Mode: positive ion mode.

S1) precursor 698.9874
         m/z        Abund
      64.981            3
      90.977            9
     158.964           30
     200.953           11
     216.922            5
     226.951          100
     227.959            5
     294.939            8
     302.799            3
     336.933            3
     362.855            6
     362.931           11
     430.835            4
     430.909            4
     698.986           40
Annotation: Reads as inorganic or metal-containing ion. tR 9.9 min.

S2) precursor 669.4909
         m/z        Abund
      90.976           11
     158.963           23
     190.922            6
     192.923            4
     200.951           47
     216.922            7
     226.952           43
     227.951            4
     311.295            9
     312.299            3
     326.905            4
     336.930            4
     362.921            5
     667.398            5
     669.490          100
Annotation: Ion formula probably C36H70NaO9+. This ion alone may not settle the call. Much of the strong signal is not assigned to this ion. tR 9.9 min.

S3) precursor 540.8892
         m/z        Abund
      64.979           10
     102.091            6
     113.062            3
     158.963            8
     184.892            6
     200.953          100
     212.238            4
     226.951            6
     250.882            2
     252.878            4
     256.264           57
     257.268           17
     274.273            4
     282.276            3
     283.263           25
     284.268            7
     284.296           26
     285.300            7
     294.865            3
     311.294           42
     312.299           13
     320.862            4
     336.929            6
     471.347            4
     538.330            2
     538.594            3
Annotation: Reads as inorganic or metal-containing ion. This scan alone may not settle the call. tR 9.9 min.

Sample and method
Source given for the study: Marine Sediment
Instrument: impact
Sample: method: C18 RP-UHPLC, positive mode, Bruker maXis Impact; material: marine reef sediment; extract: 50% methanol
Title: SEED Sediment Samples Dec 2018
Repository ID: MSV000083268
